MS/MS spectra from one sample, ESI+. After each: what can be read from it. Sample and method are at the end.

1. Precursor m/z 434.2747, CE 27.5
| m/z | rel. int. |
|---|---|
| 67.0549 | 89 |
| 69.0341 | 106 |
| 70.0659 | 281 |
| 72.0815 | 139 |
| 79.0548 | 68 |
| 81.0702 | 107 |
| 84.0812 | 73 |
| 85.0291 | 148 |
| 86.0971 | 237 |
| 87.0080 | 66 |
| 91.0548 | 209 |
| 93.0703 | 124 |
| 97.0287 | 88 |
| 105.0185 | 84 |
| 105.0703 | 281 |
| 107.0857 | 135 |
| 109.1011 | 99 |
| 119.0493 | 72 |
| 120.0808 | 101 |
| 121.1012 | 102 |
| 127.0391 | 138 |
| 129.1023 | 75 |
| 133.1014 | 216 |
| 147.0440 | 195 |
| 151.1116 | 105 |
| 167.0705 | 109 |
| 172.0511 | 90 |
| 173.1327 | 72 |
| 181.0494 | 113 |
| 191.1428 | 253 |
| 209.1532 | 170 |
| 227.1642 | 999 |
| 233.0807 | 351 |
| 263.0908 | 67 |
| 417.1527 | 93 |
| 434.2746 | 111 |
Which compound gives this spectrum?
Fragments with one fitting formula: 173.1327 C13H17+, 151.1116 C10H15O+, 133.1014 C10H13+, 129.1023 C6H13N2O+, 127.0391 C6H7O3+, 121.1012 C9H13+, 120.0808 C8H10N+, 109.1011 C8H13+, 107.0857 C8H11+, 105.0703 C8H9+, 105.0185 C3H5O4+, 97.0287 C5H5O2+, 93.0703 C7H9+, 91.0548 C7H7+, 87.0080 C3H3O3+, 86.0971 C5H12N+, 84.0812 C5H10N+, 81.0702 C6H9+, 79.0548 C6H7+, 69.0341 C4H5O+. Commonly read as 91.0548 (benzyl or tropylium), 86.0971 (leucine or isoleucine immonium), though other structures fit.

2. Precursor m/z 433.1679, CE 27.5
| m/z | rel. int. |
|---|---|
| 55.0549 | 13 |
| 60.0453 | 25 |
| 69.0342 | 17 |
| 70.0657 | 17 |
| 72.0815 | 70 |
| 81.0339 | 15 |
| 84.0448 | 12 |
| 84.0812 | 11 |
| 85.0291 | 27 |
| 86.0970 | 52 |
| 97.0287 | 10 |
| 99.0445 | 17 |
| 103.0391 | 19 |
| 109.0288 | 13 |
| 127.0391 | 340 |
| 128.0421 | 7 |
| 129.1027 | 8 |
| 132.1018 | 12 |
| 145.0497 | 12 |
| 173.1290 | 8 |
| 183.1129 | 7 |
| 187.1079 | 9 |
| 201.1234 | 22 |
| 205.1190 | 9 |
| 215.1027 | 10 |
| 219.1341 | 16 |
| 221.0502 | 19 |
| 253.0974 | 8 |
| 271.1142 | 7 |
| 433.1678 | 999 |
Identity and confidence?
Fragments with one fitting formula: 127.0391 C6H7O3+, 103.0391 C4H7O3+, 86.0970 C5H12N+. Commonly read as 86.0970 (leucine or isoleucine immonium), though other structures fit.

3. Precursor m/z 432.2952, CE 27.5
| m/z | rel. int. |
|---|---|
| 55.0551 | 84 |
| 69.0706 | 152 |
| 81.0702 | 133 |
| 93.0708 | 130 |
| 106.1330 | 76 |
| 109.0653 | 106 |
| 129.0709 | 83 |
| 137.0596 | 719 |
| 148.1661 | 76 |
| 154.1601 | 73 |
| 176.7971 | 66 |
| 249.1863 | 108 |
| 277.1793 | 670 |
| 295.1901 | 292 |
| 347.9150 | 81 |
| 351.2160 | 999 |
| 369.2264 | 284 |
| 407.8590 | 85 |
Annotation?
Candidate ion formulas, none certain: C22H42NO7+ (score 0.29, explains 33%). Fragments with one fitting formula: 109.0653 C7H9O+, 81.0702 C6H9+.

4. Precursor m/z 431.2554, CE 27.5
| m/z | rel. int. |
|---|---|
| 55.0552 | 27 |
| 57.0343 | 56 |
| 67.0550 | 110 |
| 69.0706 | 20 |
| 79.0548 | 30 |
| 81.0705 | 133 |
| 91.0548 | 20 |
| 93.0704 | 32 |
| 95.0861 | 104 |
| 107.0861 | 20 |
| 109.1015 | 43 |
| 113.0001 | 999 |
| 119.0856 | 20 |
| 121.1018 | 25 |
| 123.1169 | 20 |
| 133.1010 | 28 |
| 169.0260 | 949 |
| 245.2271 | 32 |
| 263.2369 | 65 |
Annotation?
Candidate ion formulas, none certain: C22H40O6P+ (score 0.70, explains 84%); C24H40KO4+ (score 0.09, explains 84%). If right, neutral C22H39O6P, [M+H]+. Under C22H40O6P+: fragment formulas: 263.2369 C18H31O+, 169.0260 C4H10O5P+, 113.0001 CH6O4P+, 109.1015 C8H13+, 95.0861 C7H11+, 81.0705 C6H9+, 67.0550 C5H7+, 57.0343 C3H5O+.

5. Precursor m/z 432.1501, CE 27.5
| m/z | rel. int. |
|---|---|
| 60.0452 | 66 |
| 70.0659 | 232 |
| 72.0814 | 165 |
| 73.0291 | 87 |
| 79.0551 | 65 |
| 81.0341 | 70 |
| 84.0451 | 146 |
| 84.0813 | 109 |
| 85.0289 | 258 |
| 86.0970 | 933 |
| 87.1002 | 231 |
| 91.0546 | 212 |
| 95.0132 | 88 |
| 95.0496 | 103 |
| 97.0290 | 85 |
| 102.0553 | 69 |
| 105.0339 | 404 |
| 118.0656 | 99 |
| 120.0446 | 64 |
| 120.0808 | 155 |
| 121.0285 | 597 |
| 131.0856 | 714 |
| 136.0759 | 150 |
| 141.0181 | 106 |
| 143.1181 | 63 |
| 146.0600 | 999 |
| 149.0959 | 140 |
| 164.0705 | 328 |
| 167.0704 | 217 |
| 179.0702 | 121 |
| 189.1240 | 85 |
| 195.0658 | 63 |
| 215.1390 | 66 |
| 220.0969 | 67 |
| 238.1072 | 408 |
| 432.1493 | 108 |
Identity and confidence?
Candidate ion formulas, none certain: C18H26NO11+ (score 0.84, explains 88%). Under C18H26NO11+: fragments: 238.1072 C12H16NO4+, 220.0969 C12H14NO3+, 195.0658 C10H11O4+, 179.0702 C10H11O3+, 167.0704 C9H11O3+, 164.0705 C9H10NO2+, 149.0959 C10H13O+, 141.0181 C6H5O4+, 131.0856 C10H11+, 121.0285 C7H5O2+, 105.0339 C7H5O+, 97.0290 C5H5O2+, 95.0496 C6H7O+, 95.0132 C5H3O2+, 91.0546 C7H7+, 85.0289 C4H5O2+, 81.0341 C5H5O+, 79.0551 C6H7+, 73.0291 C3H5O2+.

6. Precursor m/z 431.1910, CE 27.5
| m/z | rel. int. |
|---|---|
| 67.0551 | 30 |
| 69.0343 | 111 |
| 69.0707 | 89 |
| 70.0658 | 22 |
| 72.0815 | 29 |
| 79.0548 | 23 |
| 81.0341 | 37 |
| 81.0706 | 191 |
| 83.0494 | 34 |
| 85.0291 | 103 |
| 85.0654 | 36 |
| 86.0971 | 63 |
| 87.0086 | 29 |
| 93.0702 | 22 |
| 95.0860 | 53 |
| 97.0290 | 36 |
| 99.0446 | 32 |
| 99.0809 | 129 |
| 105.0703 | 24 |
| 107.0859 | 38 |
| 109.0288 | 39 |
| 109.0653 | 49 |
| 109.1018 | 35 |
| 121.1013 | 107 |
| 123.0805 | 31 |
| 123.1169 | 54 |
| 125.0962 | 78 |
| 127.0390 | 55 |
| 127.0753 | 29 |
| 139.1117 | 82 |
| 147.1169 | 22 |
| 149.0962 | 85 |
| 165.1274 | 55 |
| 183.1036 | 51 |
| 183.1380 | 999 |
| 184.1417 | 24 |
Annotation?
Likely formula C20H30O10 ([M+H]+, ion C20H31O10+). Confidence 0.90.
Annotated peaks: m/z 183.1380 C11H19O2+ | m/z 165.1274 C11H17O+ | m/z 149.0962 C10H13O+ | m/z 139.1117 C9H15O+ | m/z 127.0390 C6H7O3+ | m/z 125.0962 C8H13O+ | m/z 123.1169 C9H15+ | m/z 121.1013 C9H13+ | m/z 109.0653 C7H9O+ | m/z 99.0809 C6H11O+ | m/z 95.0860 C7H11+ | m/z 85.0291 C4H5O2+ | m/z 81.0706 C6H9+ | m/z 69.0707 C5H9+ | m/z 69.0343 C4H5O+

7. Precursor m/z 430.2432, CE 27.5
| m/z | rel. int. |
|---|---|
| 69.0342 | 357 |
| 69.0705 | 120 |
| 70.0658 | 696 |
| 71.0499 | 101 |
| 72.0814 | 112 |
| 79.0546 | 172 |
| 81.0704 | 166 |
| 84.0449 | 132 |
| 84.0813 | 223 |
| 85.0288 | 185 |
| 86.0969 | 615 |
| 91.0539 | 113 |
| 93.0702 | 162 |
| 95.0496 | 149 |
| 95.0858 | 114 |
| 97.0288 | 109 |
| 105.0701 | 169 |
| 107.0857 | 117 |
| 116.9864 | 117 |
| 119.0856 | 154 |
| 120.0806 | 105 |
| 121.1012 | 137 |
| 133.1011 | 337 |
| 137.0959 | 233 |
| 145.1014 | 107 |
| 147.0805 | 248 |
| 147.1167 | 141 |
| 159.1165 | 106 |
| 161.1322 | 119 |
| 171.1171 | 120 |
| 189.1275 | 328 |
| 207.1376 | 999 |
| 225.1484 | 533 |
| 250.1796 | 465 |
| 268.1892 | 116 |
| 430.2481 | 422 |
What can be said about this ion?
Best ion formula, uncertain: C21H36NO8+. Confidence 0.77.
Annotated peaks: m/z 430.2481 C21H36NO8+ (precursor) | m/z 250.1796 C15H24NO2+ | m/z 225.1484 C13H21O3+ | m/z 207.1376 C13H19O2+ | m/z 189.1275 C13H17O+ | m/z 171.1171 C13H15+ | m/z 161.1322 C12H17+ | m/z 159.1165 C12H15+ | m/z 147.1167 C11H15+ | m/z 147.0805 C10H11O+ | m/z 145.1014 C11H13+ | m/z 137.0959 C9H13O+ | m/z 133.1011 C10H13+ | m/z 121.1012 C9H13+ | m/z 120.0806 C8H10N+ | m/z 119.0856 C9H11+ | m/z 107.0857 C8H11+ | m/z 105.0701 C8H9+ | m/z 97.0288 C5H5O2+ | m/z 95.0858 C7H11+ | m/z 95.0496 C6H7O+ | m/z 93.0702 C7H9+ | m/z 91.0539 C7H7+ | m/z 86.0969 C5H12N+ | m/z 85.0288 C4H5O2+ | m/z 84.0813 C5H10N+ | m/z 84.0449 C4H6NO+ | m/z 81.0704 C6H9+ | m/z 79.0546 C6H7+ | m/z 72.0814 C4H10N+ | m/z 71.0499 C4H7O+ | m/z 70.0658 C4H8N+ | m/z 69.0705 C5H9+ | m/z 69.0342 C4H5O+

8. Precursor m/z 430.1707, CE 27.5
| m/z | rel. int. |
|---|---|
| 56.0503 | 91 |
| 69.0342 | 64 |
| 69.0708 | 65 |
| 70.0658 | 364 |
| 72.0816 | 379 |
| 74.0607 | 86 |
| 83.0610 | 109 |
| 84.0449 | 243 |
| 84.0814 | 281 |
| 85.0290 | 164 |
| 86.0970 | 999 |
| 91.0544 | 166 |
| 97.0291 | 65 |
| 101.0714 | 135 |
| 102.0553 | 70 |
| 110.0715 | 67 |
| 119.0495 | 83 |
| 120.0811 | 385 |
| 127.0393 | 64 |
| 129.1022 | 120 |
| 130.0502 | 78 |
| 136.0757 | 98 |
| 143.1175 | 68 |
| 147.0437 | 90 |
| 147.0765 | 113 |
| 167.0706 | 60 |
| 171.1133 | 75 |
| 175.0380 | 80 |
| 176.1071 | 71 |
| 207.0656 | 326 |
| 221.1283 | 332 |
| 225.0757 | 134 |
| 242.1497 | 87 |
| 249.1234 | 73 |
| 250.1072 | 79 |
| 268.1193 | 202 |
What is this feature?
Precursor loses C6H10O5 to 268.1193. Fragments with one fitting formula: 171.1133 C8H15N2O2+, 167.0706 C9H11O3+, 147.0765 C5H11N2O3+, 136.0757 C8H10NO+, 130.0502 C5H8NO3+, 129.1022 C6H13N2O+, 127.0393 C6H7O3+, 120.0811 C8H10N+, 110.0715 C5H8N3+, 102.0553 C4H8NO2+, 101.0714 C4H9N2O+, 97.0291 C5H5O2+, 91.0544 C7H7+, 86.0970 C5H12N+, 85.0290 C4H5O2+, 84.0814 C5H10N+, 84.0449 C4H6NO+, 83.0610 C4H7N2+, 74.0607 C3H8NO+. Commonly read as 120.0811 (phenylalanine immonium), 91.0544 (benzyl or tropylium), 86.0970 (leucine or isoleucine immonium), though other structures fit.

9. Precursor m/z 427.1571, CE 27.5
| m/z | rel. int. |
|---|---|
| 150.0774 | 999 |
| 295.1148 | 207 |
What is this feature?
Tentatively CC(O)C(NC(=O)N(C)c1ncnc2c1ncn2C1OC(CO)C(O)C1O)C(=O)O (C16H22N6O8, [M+H]+). Class: Purine nucleosides. Confidence 0.51.
Annotated peaks: m/z 295.1148 C11H15N6O4+ | m/z 150.0774 C6H8N5+
Ranked candidates for C16H22N6O8 [M+H]+: CC(O)C(NC(=O)N(C)c1ncnc2c1ncn2C1OC(CO)C(O)C1O)C(=O)O: 0.51 | other: 0.49

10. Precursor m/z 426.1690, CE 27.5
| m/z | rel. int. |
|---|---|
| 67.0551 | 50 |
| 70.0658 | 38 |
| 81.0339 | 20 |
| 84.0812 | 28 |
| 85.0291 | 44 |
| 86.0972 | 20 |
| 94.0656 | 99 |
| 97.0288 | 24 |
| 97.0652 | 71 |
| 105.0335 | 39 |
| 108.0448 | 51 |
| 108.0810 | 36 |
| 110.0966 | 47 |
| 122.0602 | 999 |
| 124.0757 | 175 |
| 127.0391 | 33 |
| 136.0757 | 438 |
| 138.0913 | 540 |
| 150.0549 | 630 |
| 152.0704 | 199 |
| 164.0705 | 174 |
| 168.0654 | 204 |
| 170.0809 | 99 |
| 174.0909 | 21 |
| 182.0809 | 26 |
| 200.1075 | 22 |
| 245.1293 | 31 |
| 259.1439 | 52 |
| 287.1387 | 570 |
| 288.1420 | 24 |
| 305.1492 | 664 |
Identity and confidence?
Best ion formula, uncertain: C19H28N3O6S+. Confidence 0.63.
Annotated peaks: m/z 305.1492 C16H21N2O4+ | m/z 287.1387 C16H19N2O3+ | m/z 259.1439 C15H19N2O2+ | m/z 170.0809 C8H12NO3+ | m/z 168.0654 C8H10NO3+ | m/z 164.0705 C9H10NO2+ | m/z 152.0704 C8H10NO2+ | m/z 150.0549 C8H8NO2+ | m/z 138.0913 C8H12NO+ | m/z 136.0757 C8H10NO+ | m/z 124.0757 C7H10NO+ | m/z 122.0602 C7H8NO+ | m/z 110.0966 C7H12N+ | m/z 108.0448 C6H6NO+ | m/z 97.0652 C6H9O+ | m/z 94.0656 C6H8N+ | m/z 85.0291 C4H5O2+ | m/z 67.0551 C5H7+

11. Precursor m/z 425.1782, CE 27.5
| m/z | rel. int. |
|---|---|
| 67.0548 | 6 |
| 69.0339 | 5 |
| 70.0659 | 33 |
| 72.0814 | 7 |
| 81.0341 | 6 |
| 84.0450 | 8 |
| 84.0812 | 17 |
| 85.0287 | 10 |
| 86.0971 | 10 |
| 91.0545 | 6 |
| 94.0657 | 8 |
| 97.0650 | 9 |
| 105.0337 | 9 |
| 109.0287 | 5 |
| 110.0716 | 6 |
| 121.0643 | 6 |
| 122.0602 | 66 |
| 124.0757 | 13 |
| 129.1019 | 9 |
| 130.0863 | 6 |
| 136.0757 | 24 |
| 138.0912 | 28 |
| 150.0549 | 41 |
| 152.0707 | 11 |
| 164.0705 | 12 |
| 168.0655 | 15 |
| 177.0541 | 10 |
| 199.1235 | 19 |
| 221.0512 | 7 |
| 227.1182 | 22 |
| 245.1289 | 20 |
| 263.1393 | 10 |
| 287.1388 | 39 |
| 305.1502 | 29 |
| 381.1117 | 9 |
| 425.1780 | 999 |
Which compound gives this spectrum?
Fragments with one fitting formula: 168.0655 C8H10NO3+, 152.0707 C8H10NO2+, 138.0912 C8H12NO+, 136.0757 C8H10NO+, 130.0863 C6H12NO2+, 129.1019 C6H13N2O+, 124.0757 C7H10NO+, 122.0602 C7H8NO+, 110.0716 C5H8N3+, 109.0287 C6H5O2+, 97.0650 C6H9O+, 94.0657 C6H8N+, 91.0545 C7H7+, 86.0971 C5H12N+, 85.0287 C4H5O2+, 84.0812 C5H10N+, 84.0450 C4H6NO+, 81.0341 C5H5O+, 69.0339 C4H5O+, 67.0548 C5H7+. Commonly read as 136.0757 (tyrosine immonium), 86.0971 (leucine or isoleucine immonium), 84.0812 (lysine or pipecolate immonium), though other structures fit.

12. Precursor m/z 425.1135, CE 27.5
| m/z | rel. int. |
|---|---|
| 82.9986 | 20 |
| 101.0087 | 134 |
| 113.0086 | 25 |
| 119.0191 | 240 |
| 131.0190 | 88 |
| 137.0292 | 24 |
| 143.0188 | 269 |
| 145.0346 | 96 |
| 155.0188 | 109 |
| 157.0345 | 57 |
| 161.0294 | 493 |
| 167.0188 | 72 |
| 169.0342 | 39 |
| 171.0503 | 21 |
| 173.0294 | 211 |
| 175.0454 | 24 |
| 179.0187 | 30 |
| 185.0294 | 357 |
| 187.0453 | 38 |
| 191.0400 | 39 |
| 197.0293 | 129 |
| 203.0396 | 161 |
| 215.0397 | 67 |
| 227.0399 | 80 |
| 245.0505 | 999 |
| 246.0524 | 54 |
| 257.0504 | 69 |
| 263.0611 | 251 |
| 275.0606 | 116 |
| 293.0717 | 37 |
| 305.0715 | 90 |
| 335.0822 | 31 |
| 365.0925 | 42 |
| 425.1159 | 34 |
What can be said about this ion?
Precursor loses C6H10O5 to 263.0611, C6H12O6 to 245.0505, C12H20O10 to 101.0087.

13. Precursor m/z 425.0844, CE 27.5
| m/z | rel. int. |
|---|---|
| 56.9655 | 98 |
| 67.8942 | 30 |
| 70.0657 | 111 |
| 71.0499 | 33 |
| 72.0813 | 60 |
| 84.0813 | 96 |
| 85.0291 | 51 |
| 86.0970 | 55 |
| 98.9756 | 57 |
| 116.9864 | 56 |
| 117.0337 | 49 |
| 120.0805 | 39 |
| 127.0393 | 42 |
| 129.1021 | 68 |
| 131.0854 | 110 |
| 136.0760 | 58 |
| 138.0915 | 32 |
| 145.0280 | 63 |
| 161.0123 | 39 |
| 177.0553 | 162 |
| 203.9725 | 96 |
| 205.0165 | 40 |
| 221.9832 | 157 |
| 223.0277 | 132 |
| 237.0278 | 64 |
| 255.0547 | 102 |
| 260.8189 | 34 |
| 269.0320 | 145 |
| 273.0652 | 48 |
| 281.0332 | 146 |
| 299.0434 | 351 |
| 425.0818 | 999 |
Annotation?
Fragments with one fitting formula: 138.0915 C8H12NO+, 136.0760 C8H10NO+, 131.0854 C10H11+, 129.1021 C6H13N2O+, 127.0393 C6H7O3+, 120.0805 C8H10N+, 86.0970 C5H12N+, 85.0291 C4H5O2+, 84.0813 C5H10N+, 72.0813 C4H10N+, 70.0657 C4H8N+. Commonly read as 136.0760 (tyrosine immonium), 86.0970 (leucine or isoleucine immonium), 84.0813 (lysine or pipecolate immonium), though other structures fit.

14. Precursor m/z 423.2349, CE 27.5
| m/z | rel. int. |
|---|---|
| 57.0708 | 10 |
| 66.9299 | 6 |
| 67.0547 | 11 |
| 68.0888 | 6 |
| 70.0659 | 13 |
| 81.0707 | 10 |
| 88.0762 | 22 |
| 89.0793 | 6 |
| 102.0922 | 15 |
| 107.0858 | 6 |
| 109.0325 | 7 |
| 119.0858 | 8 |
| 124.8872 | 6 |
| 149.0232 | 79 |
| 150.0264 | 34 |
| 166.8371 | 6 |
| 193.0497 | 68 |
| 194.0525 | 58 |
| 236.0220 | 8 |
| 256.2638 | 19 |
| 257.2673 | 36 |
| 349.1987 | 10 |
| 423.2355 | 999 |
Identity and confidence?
Fragments with one fitting formula: 149.0232 C8H5O3+, 119.0858 C9H11+, 107.0858 C8H11+, 88.0762 C4H10NO+, 67.0547 C5H7+. Commonly read as 149.0232 (phthalate), though other structures fit.

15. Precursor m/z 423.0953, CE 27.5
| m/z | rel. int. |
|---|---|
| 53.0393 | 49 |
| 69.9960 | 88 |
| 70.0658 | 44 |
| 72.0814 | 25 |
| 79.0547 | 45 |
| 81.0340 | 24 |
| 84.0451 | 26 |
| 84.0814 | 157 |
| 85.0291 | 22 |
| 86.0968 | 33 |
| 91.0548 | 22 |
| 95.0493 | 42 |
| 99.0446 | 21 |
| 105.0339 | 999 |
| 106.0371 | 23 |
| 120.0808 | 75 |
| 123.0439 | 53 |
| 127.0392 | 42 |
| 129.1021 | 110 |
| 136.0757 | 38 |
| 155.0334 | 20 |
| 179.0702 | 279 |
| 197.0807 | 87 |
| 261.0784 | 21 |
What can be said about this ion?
Candidate ion formulas, none certain: C19H20ClN2O7+ (score 0.31, explains 81%). Fragments with one fitting formula: 129.1021 C6H13N2O+, 123.0439 C7H7O2+, 120.0808 C8H10N+, 84.0814 C5H10N+. Commonly read as 84.0814 (lysine or pipecolate immonium), though other structures fit.

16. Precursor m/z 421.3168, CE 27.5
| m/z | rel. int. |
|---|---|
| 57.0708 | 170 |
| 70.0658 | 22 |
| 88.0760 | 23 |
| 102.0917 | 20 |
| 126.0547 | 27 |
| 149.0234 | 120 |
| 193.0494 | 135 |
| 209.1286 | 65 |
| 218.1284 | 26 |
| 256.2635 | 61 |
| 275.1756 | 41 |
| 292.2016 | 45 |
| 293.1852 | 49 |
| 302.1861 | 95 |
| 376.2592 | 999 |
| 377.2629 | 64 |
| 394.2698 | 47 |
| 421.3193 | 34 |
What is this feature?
Best ion formula, uncertain: C23H41N4O3+. Confidence 0.67.
Annotated peaks: m/z 421.3193 C23H41N4O3+ (precursor) | m/z 376.2592 C21H34N3O3+ | m/z 292.2016 C16H26N3O2+ | m/z 275.1756 C16H23N2O2+ | m/z 256.2635 C16H34NO+ | m/z 209.1286 C11H17N2O2+ | m/z 193.0494 C8H7N3O3+• | m/z 149.0234 C8H5O3+ | m/z 57.0708 C4H9+

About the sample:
Organism listed for the study: Opuntia dillenii
Acquired on: Q Exactive
Title: Reference metabolome of Opuntia dillenii, several tissues, redundant spectra removed
